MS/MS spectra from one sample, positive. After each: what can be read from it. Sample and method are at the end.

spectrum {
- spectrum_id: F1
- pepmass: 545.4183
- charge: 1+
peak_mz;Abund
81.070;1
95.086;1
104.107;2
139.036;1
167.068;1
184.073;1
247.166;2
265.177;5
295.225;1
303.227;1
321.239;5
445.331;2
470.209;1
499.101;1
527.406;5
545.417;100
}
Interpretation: By mass alone: 104.107 C5H14NO+, 95.086 C7H11+, 81.070 C6H9+. Commonly read as 104.107 (choline), though other structures fit. No confident formula. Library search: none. Retention time: 17.0 min. CE 32.

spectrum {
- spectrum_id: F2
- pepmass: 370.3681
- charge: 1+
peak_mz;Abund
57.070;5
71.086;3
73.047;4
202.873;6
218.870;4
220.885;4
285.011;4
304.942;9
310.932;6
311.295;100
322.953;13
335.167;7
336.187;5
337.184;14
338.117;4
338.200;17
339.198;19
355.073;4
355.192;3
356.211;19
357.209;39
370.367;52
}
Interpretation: Tentative composition C23H48NO2+. The spectrum may be mixed. Retention time: 17.0 min. CE 32.

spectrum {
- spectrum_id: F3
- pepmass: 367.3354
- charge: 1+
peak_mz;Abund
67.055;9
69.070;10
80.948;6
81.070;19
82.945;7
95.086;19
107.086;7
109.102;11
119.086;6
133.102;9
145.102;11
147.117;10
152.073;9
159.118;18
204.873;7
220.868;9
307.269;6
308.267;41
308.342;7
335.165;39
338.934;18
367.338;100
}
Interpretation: Tentative composition C27H43+. Likely class: Steroids and steroid derivatives. Retention time: 17.0 min. CE 32.
Structure candidates for C27H46O2 [M+H-2H2O]+, most likely first: 4beta-hydroxy-cholesterol (LMST01010014), CC(C)CCCC(C)C1CCC2C3CC=C4C(O)C(O)CCC4(C)C3CCC12C 0.10; cholest-5-ene-3beta,24-diol, CC(C)C(O)CCC(C)C1CCC2C3CC=C4CC(O)CCC4(C)C3CCC12C 0.05; 25-Hydroxycholesterol, CC(CCCC(C)(C)O)C1CCC2C3CC=C4CC(O)CCC4(C)C3CCC12C 0.04; something else 0.81
Peaks: 367.338 C27H43+ (precursor); 159.118 C12H15+; 147.117 C11H15+; 145.102 C11H13+; 133.102 C10H13+; 119.086 C9H11+; 109.102 C8H13+; 107.086 C8H11+; 95.086 C7H11+; 81.070 C6H9+; 69.070 C5H9+; 67.055 C5H7+

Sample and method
Source: Homo sapiens
Mass spectrometer: Thermo Q Exactive HF-X Orbitrap
Preparation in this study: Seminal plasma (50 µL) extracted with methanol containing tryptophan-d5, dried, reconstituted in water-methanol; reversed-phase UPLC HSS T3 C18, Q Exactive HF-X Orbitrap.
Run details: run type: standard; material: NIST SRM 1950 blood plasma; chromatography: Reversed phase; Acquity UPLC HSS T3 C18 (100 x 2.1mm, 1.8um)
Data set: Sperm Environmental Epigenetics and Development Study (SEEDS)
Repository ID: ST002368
